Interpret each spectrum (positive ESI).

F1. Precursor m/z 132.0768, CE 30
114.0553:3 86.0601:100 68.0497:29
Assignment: [M+H]+ of C4H9N3O2; best candidate, uncertain: Creatine, CN(CC(=O)O)C(=N)N. The spectrum may be mixed. Eluted at 478 s.

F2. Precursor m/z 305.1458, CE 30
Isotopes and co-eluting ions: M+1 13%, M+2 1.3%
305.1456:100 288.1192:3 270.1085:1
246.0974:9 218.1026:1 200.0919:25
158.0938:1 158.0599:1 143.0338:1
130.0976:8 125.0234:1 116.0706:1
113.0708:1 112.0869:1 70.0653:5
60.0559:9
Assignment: [M+H]+ of C11H20N4O6; best candidate, uncertain: Nopaline, N=C(N)NCCCC(NC(CCC(=O)O)C(=O)O)C(=O)O. Likely class: Carboxylic acids and derivatives. Confidence 0.62. Eluted at 484 s.
Ranked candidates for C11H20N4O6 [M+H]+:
  62% Nopaline, N=C(N)NCCCC(NC(CCC(=O)O)C(=O)O)C(=O)O
  4% NNC=NCCCC(NC(CCC(=O)O)C(=O)O)C(=O)O
  34% not listed
Assigned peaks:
  70.0653 = C4H8N+
  112.0869 = C5H10N3+
  125.0234 = C6H5O3+
  130.0976 = C5H12N3O+
  143.0338 = C6H7O4+
  158.0599 = C10H8NO+
  200.0919 = C9H14NO4+
  246.0974 = C10H16NO6+
  270.1085 = C11H16N3O5+
  288.1192 = C11H18N3O6+
  305.1456 = C11H21N4O6+ (precursor)

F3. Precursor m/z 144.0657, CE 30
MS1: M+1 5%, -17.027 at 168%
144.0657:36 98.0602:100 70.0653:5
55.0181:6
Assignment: Likely formula C6H9NO3 ([M+H]+, ion C6H10NO3+). Likely class: Carboxylic acids and derivatives. Confidence 0.84. Eluted at 501 s.
Ranked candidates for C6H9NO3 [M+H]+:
  7% O=C1CCCC(C(=O)O)N1
  4% 2-methyl-3-oxopyrrolidine-2-carboxylic acid, CC1(C(=O)O)NCCC1=O
  4% [(2R)-1-methyl-5-oxopyrrolidin-2-yl] formate, CN1C(=O)CCC1OC=O
  85% not listed
Assigned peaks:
  55.0181 = C3H3O+
  70.0653 = C4H8N+
  98.0602 = C5H8NO+
  144.0657 = C6H10NO3+ (precursor)

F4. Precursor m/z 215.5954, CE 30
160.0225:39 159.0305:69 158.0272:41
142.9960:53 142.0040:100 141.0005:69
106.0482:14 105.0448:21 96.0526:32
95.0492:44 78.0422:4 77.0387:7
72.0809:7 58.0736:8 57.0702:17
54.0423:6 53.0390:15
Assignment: No confident formula. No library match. The spectrum may be mixed. Eluted at 510 s.

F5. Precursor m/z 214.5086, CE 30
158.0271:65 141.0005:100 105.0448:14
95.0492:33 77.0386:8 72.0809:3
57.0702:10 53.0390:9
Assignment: No confident formula. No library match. Eluted at 515 s.

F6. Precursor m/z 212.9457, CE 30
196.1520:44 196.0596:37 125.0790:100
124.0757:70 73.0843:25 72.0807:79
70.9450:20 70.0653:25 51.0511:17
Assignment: No confident formula. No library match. Eluted at 512 s.

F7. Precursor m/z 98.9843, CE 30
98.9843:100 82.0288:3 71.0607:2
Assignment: Composition H4O4P+; not identified further. Possibly formed in the source. Eluted at 510 s.

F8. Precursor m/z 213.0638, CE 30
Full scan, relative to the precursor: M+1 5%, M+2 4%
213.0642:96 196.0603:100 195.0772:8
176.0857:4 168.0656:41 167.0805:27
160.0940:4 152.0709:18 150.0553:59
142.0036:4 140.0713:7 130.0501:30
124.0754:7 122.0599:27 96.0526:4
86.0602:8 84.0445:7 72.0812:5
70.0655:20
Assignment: Likely formula C7H14N2O3 ([M+K]+, ion C7H14KN2O3+). This ion alone may not settle the call. Confidence 0.76. Eluted at 488 s.
Assigned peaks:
  70.0655 = C4H8N+
  72.0812 = C4H10N+
  84.0445 = C4H6NO+
  86.0602 = C4H8NO+
  122.0599 = C7H8NO+
  124.0754 = C7H10NO+
  130.0501 = C5H8NO3+
  140.0713 = C7H10NO2+
  213.0642 = C7H14KN2O3+ (precursor)

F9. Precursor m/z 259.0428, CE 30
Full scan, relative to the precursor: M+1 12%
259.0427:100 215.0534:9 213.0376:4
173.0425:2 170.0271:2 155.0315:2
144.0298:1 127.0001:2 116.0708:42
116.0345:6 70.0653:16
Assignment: Precursor loses CO2 to 215.0534. By mass alone: 116.0345 C4H6NO3+. No confident formula. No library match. Eluted at 492 s.

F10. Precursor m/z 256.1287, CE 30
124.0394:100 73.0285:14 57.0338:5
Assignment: Composition C11H18N3O4+; not identified further. This scan alone may not settle the call. Confidence 0.94. The spectrum may be mixed. Eluted at 495 s.
Assigned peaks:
  57.0338 = C3H5O+
  73.0285 = C3H5O2+
  124.0394 = C6H6NO2+

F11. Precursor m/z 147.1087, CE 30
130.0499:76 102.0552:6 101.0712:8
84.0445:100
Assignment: No confident formula. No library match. The spectrum may be mixed. Eluted at 509 s.

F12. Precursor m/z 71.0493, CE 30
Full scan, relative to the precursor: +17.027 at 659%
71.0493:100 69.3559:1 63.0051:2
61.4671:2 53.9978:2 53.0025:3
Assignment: Composition C4H7O+; not identified further. Possibly formed in the source. Eluted at 494 s.

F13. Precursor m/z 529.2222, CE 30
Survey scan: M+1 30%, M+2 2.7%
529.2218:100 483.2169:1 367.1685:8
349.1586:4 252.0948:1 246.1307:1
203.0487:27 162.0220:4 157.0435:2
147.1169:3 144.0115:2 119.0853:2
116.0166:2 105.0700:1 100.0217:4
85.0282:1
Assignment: Precursor loses C6H10O5 to 367.1685, C6H12O6 to 349.1586. Candidate ion formulas, none certain: C24H37N2O9S+ (score 0.82, explains 100%). Top candidate: [M+H]+ of C24H36N2O9S. Under C24H37N2O9S+: main product ions: 483.2169 C23H35N2O7S+, 367.1685 C18H27N2O4S+, 349.1586 C18H25N2O3S+, 246.1307 C15H20NS+, 162.0220 C5H8NO3S+, 157.0435 C6H9N2OS+, 147.1169 C11H15+, 144.0115 C5H6NO2S+, 119.0853 C9H11+, 116.0166 C4H6NOS+, 100.0217 C4H6NS+. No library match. Eluted at 476 s.

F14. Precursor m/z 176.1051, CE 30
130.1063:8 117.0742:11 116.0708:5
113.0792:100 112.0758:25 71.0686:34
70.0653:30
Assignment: By mass alone: 116.0708 C5H10NO2+, 112.0758 C6H10NO+, 70.0653 C4H8N+. No confident formula. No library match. The spectrum may be mixed. Eluted at 489 s.

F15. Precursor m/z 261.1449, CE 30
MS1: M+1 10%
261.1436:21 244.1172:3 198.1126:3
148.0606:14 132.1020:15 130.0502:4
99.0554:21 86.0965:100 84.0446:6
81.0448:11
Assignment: [M+H]+ of C11H20N2O5; probably Leu-Glu, CC(C)CC(N)C(=O)NC(CCC(=O)O)C(=O)O or a near isomer. Confidence 0.85. Eluted at 475 s.
Ranked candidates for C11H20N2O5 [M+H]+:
  85% Leu-Glu, CC(C)CC(N)C(=O)NC(CCC(=O)O)C(=O)O
  15% not listed
Assigned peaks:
  81.0448 = C4H5N2+
  84.0446 = C4H6NO+
  86.0965 = C5H12N+
  99.0554 = C4H7N2O+
  130.0502 = C5H8NO3+
  132.1020 = C6H14NO2+
  148.0606 = C5H10NO4+
  261.1436 = C11H21N2O5+ (precursor)

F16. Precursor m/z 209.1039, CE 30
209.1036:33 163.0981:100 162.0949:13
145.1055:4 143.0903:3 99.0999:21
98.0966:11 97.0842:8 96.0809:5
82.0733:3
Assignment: Composition C8H18NO3S+; not identified further. The selected precursor is its M+1 isotope peak. Eluted at 489 s.

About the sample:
Species: Arabidopsis thaliana
Instrument: Thermo Q Exactive HF hybrid Orbitrap
Run details: material: plant tissue; method: HILIC amide, positive mode
Title: Arabidopsis Nit1 knockout metabolomics
